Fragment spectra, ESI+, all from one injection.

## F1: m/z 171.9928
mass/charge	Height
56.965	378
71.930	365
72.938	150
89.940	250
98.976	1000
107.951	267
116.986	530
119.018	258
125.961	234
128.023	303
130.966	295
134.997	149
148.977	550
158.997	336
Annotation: Reads as iron adduct ion (FeC4H8N2O2+). (p = 0.94). It comes off at 5.8 min.

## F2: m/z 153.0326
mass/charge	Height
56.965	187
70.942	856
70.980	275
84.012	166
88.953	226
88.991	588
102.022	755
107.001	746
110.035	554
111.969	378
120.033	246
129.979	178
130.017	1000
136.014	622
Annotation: Formula: undetermined. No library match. It comes off at 5.8 min.

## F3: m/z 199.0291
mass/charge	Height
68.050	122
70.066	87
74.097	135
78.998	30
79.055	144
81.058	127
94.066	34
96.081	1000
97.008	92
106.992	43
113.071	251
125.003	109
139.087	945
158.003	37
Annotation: Fragments with one fitting formula: 79.055 C6H7+, 68.050 C4H6N+. Formula: undetermined. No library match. It comes off at 5.8 min.

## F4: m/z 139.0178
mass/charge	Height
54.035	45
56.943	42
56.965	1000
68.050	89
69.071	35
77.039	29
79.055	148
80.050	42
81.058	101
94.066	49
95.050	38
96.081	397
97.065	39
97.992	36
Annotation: Formula: undetermined. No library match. It comes off at 5.8 min.

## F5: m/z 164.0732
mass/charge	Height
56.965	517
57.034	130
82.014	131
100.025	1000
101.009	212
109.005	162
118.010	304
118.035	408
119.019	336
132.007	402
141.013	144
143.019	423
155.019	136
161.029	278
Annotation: Tentative composition C6H14NO2S+. This scan alone may not settle the call. Some main peaks are unassigned, so the spectrum may be mixed. It comes off at 5.8 min.

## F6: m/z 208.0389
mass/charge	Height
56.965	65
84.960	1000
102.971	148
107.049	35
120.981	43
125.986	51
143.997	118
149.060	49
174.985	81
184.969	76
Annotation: Reads as inorganic or metal-containing ion. (p = 0.80). It comes off at 5.8 min.

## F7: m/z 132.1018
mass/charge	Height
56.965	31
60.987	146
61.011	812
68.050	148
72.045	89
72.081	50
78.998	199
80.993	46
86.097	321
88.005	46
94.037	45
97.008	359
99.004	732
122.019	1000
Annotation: Likely formula C6H13NO2 ([M+H]+, ion C6H14NO2+). Some main peaks are unassigned, so the spectrum may be mixed. It comes off at 5.8 min.

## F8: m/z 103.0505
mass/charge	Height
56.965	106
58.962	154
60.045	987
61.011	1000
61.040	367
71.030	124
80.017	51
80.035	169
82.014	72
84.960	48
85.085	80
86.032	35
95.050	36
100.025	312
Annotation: Mass differences fit C2H2O to 61.040, HNCO to 60.045. Fragments with one fitting formula: 60.045 C2H6NO+. Formula: undetermined. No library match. It comes off at 5.8 min.

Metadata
Organism: Arabidopsis thaliana
Acquired on: Q Exactive
Preparation in this study: Frozen leaves extracted with methanol-water (1:1); C18 reverse-phase UPLC on Thermo Q Exactive, positive ESI, data-dependent MS/MS.
Material: leaves
Treatment: wounding
Method: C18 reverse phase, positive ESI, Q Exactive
Time: 3 h after wounding
Genotype: sulfotransferase 2a mutant
Setting: ambient light
Extract: methanol-water (1:1)
Study: Athaliana WT mutant 0-6h positive mode
MassIVE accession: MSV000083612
